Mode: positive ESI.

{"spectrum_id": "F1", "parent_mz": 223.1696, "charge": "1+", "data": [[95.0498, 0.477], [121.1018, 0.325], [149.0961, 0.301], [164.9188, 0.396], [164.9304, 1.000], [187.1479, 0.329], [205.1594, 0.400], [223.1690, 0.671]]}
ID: Ion formula probably C14H23O2+. The spectrum may be mixed. Retention time: 21.3 min. Energy setting: 25.

{"spectrum_id": "F2", "parent_mz": 283.1908, "data": [[89.0603, 1.000], [95.0859, 0.311, "C7H11+"], [96.9270, 0.312], [133.0859, 0.466], [247.1712, 0.348, "C16H23O2+"], [254.2489, 0.305], [255.8708, 0.311], [265.2169, 0.446]]}
ID: Ion formula probably C16H27O4+. A better scan would help confirm this. The spectrum may be mixed. Retention time: 21.3 min. Energy setting: 25.

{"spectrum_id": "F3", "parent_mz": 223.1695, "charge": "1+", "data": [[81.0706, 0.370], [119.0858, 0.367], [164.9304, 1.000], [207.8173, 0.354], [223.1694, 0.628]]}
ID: Ion formula probably C14H23O2+. The spectrum may be mixed. Retention time: 21.4 min. Energy setting: 25.

{"spectrum_id": "F4", "parent_mz": 251.2008, "charge": "1+", "data": [[79.0552, 0.092, "C6H7+"], [81.0708, 0.220, "C6H9+"], [93.0708, 0.114, "C7H9+"], [95.0860, 0.160, "C7H11+"], [97.0655, 0.121, "C6H9O+"], [97.1018, 0.092, "C7H13+"], [99.0812, 0.099, "C6H11O+"], [105.0702, 0.100, "C8H9+"], [107.0859, 0.170, "C8H11+"], [113.0966, 0.126, "C7H13O+"], [119.0858, 0.106, "C9H11+"], [121.0651, 0.097, "C8H9O+"], [121.1019, 0.147, "C9H13+"], [127.1116, 0.170, "C8H15O+"], [133.1014, 0.208, "C10H13+"], [135.0806, 0.138, "C9H11O+"], [135.1171, 0.100, "C10H15+"], [141.1277, 0.099, "C9H17O+"], [145.1013, 0.117], [147.1171, 0.136, "C11H15+"], [149.0959, 0.132, "C10H13O+"], [173.1345, 0.088], [215.1799, 0.265, "C16H23+"], [223.9778, 0.157], [233.1895, 0.228], [239.2903, 0.086], [241.9882, 0.576], [251.2012, 1.000, "C16H27O2+ precursor"]]}
ID: Ion formula C16H27O2+; adduct and structure open. Retention time: 21.3 min. Energy setting: 25.

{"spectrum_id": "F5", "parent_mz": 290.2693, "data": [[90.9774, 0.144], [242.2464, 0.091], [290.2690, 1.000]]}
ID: Ion formula probably C16H36NO3+. A better scan would help confirm this. Retention time: 21.3 min. Energy setting: 25.

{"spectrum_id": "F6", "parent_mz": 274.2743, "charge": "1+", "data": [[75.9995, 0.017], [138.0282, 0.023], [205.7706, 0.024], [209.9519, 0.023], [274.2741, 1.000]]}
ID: Ion formula probably C16H36NO2+. Retention time: 21.3 min. Energy setting: 25.

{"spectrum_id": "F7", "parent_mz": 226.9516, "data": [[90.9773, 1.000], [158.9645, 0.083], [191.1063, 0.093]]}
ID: Reads as salt cluster ion (C3HO4F3Na3+). Retention time: 21.3 min. Energy setting: 25.

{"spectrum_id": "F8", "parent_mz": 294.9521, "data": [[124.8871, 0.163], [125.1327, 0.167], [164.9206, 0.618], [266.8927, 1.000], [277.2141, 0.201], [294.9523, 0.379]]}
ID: Reads as inorganic or metal-containing ion. The spectrum may be mixed. Retention time: 21.3 min. Energy setting: 25.

{"spectrum_id": "F9", "parent_mz": 241.1800, "charge": "1+", "data": [[95.0863, 0.979, "C7H11+"], [113.0968, 0.636, "C7H13O+"], [152.1171, 0.592], [187.1486, 0.538, "C14H19+"], [223.1689, 1.000]]}
ID: Ion formula probably C14H25O3+. Retention time: 21.4 min. Energy setting: 25.

{"spectrum_id": "F10", "parent_mz": 327.2534, "data": [[81.0706, 0.319, "C6H9+"], [89.0601, 0.300], [95.0863, 0.353, "C7H11+"], [97.1027, 0.314], [112.0328, 0.297], [113.0462, 0.319], [127.1126, 0.387, "C8H15O+"], [133.0869, 0.372], [208.7564, 0.350], [224.1961, 0.285], [269.3109, 0.310], [271.2274, 0.415, "C16H31O3+"], [327.2530, 1.000, "C19H35O4+ precursor"]]}
ID: Ion formula probably C19H35O4+. Retention time: 21.4 min. Energy setting: 25.
Structure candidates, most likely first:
- bempedoic acid, CC(C)(CCCCCC(O)CCCCCC(C)(C)C(=O)O)C(=O)O as [M+H-H2O]+: 13%
- 1,2-dihydroxyheptadec-16-yn-4-yl acetate, C#CCCCCCCCCCCCC(CC(O)CO)OC(C)=O as [M+H]+: 4%
- Avocadyne Acetate, C#CCCCCCCCCCCCC(O)CC(O)COC(C)=O as [M+H]+: 3%
- not listed: 80%

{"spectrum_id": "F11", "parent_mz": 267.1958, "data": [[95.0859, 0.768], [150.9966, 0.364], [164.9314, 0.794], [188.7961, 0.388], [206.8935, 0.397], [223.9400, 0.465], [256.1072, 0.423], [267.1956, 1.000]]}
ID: Ion formula probably C16H27O3+. A better scan would help confirm this. Some main peaks are unassigned, so the spectrum may be mixed. The spectrum may be mixed. Retention time: 21.3 min. Energy setting: 25.

{"spectrum_id": "F12", "parent_mz": 290.2694, "data": [[242.2489, 0.118, "C15H32NO+"], [264.0382, 0.050], [290.2690, 1.000, "C16H36NO3+ precursor"]]}
ID: Ion formula probably C16H36NO3+. A better scan would help confirm this. Retention time: 21.4 min. Energy setting: 25.

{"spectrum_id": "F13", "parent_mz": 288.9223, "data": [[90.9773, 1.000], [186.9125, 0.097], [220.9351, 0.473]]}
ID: Reads as inorganic or metal-containing ion. A better scan would help confirm this. Retention time: 21.4 min. Energy setting: 25.

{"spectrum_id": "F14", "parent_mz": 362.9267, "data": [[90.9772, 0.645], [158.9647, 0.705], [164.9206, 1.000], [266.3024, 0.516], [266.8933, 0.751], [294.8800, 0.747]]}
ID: Reads as inorganic or metal-containing ion. Retention time: 21.4 min. Energy setting: 25.

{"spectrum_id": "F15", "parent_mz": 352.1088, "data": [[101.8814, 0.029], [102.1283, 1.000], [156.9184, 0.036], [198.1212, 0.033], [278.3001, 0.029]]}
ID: Small ions: 102.1283 C6H16N+. Formula candidates: C9H22NO13+ (score 0.52, explains 58%). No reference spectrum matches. Retention time: 21.4 min. Energy setting: 25.

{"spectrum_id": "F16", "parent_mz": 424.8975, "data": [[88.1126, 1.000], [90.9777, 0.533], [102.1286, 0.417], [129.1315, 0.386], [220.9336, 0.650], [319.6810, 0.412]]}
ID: Reads as inorganic or metal-containing ion. The spectrum may be mixed. Retention time: 21.3 min. Energy setting: 25.

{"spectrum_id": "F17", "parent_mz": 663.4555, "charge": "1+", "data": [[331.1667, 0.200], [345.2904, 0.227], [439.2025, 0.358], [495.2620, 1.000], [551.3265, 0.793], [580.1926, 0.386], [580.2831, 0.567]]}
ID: Ion formula C42H64O4P+; adduct and structure open. A better scan would help confirm this. Retention time: 21.2 min. Energy setting: 25.

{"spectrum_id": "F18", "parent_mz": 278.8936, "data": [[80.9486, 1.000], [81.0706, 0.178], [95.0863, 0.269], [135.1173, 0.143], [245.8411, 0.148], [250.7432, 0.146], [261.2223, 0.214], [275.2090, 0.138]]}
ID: No confident formula. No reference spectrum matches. The spectrum may be mixed. Retention time: 21.2 min. Energy setting: 25.

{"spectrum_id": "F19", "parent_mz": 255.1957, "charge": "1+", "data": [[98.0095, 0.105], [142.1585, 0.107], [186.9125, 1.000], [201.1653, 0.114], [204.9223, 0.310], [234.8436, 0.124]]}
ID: Ion formula probably C15H27O3+. This ion alone may not settle the call. Some main peaks are unassigned, so the spectrum may be mixed. The spectrum may be mixed. Retention time: 21.4 min. Energy setting: 25.

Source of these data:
Source: Homo sapiens
Acquired on: Thermo Q Exactive Orbitrap
Run details: blank or medium control
Method: positive ion mode
Strain: RCC4
Material: renal cancer cells
Medium: DMEM with 10% fetal bovine serum
Genotype: control shRNA (shNC)
Extract: methanol-chloroform lipid extraction
Title: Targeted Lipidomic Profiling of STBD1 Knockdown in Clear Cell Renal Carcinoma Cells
